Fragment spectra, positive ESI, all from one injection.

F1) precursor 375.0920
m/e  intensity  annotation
83.0479  29
85.0288  81  C4H5O2+
105.0436  27
109.0279  41  C6H5O2+
127.0396  999  C6H7O3+
128.0428  86
133.1016  30
147.0462  88
149.0597  103  C9H9O2+
159.0214  36
177.0548  150  C10H9O3+
177.0931  27
178.9350  39
187.0600  28
196.0612  43
203.0670  42
211.0956  56
231.0541  80
236.0379  28
246.0083  41
287.0711  36
289.0907  39
291.0681  27
324.0953  36
329.1065  36
356.1315  32
373.1150  90
375.0940  151  precursor
Annotation: Likely formula C15H18O11 ([M+H]+, ion C15H19O11+). Elutes at 95 s.
Structure candidates for C15H18O11 [M+H]+, most likely first: 0.15 Cc1occc(=O)c1OC1OC(COC(=O)CC(=O)O)C(O)C(O)C1O (in silico); 0.85 none of these

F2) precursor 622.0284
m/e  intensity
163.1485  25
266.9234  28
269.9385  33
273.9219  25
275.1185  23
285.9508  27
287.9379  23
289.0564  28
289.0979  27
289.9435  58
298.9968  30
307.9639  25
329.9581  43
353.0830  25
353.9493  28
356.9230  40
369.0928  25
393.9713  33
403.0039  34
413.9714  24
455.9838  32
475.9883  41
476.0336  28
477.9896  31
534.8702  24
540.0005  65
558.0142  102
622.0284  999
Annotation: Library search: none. No formula scored well. Precursor loses CH2O2 + H2O to 558.0142. Fragments with one fitting formula: 163.1485 C12H19+. Elutes at 35 s.

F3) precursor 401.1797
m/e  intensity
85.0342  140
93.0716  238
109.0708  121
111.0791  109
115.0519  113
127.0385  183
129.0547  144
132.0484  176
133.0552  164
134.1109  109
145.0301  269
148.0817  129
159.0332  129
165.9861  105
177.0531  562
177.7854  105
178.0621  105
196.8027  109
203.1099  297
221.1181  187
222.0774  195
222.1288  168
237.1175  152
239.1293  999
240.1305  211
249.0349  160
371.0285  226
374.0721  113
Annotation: Ion formula probably C19H29O9+. A better scan would help confirm this. Some main peaks are unassigned, so the spectrum may be mixed. Elutes at 102 s.

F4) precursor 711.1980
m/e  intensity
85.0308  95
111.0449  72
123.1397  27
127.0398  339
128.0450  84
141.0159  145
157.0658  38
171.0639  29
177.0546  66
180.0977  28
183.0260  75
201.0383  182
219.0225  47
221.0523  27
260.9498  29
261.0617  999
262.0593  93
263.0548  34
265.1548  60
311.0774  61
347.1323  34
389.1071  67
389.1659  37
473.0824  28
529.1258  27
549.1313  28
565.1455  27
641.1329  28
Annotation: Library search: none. No formula scored well. Fragments with one fitting formula: 127.0398 C6H7O3+, 111.0449 C6H7O2+. Elutes at 88 s.

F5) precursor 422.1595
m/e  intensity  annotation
97.0629  59
105.0358  130
126.0573  65
145.0301  53
160.0800  63  C7H14NOS+
170.0694  83
173.0417  77
177.0350  73
177.0513  109  C5H9N2O5+
179.0475  101
181.0435  81  C8H9N2OS+
187.0687  81
215.0625  57
217.0359  61  C8H9O7+
248.0706  55  C8H14N3O4S+
262.0958  79
264.1693  61
275.0991  91
289.0869  142  C11H17N2O5S+
308.0904  999
310.0912  55  C14H16NO7+
326.0935  67  C11H20NO8S+ (loss of C5H8N2)
354.1063  79
365.9041  57
376.0972  83
404.1540  270
420.1491  87
422.1622  55  precursor
Annotation: Ion formula probably C16H28N3O8S+. A better scan would help confirm this. Elutes at 79 s.

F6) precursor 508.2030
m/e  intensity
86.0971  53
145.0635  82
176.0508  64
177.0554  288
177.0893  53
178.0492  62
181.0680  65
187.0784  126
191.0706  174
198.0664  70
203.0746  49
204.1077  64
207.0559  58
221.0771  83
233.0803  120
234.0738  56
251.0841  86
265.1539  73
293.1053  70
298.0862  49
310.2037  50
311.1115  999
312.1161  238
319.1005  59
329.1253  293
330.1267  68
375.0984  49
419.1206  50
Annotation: Ion formula probably C21H34NO13+. A better scan would help confirm this. Elutes at 89 s.

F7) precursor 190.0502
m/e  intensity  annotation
98.9439  28
111.0446  38
120.0797  43
121.9692  43
130.9687  52
132.0480  34
139.9822  44
144.0394  93
154.0181  51
162.0565  761  C9H8NO2+ (loss of CO)
163.0578  123
165.9889  29
167.9746  59
179.0361  79
182.9639  33
185.9292  23
190.0501  999  precursor
Annotation: Tentatively Kynurenic acid, O=C(O)c1cc(=O)c2ccccc2[nH]1 (C10H7NO3, [M+H]+). A better scan would help confirm this. Elutes at 93 s.
Structure candidates for C10H7NO3 [M+H]+, most likely first: 0.67 Kynurenic acid, O=C(O)c1cc(=O)c2ccccc2[nH]1; 0.04 8-hydroxy-2-quinolinecarboxylic acid, O=C(O)c1ccc2cccc(O)c2n1; 0.29 none of these

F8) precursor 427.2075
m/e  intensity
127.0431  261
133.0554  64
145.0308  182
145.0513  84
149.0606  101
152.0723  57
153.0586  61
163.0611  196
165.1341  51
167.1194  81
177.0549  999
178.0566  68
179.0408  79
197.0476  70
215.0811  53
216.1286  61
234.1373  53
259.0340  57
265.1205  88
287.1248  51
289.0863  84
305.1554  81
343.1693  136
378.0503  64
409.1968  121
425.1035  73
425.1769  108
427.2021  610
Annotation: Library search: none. No formula scored well. Precursor loses H2O to 409.1968. Fragments with one fitting formula: 167.1194 C9H15N2O+. Elutes at 96 s.

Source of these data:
Sample origin: Citrus sinensis
Acquired on: maXis 4G
Preparation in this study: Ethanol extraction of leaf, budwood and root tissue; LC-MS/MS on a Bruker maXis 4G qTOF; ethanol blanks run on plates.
Study design: Ethanol extracts of sweet orange (Citrus sinensis) trees from Florida orchards were profiled by LC-MS to study citrus greening (HLB). Trees classed as survivors, sick or non-survivors were sampled across groves, rootstocks and scions, in leaf, budwood and root tissue over two years.
Run details: health: Non-Survivor; disease rating: 1; material: Leaf; genotype: rootstock 897 (Cleo x Flying Dragon Trifoliate); extract: ethanol; setting: orchard grove; strain: Ruby Red scion
Study: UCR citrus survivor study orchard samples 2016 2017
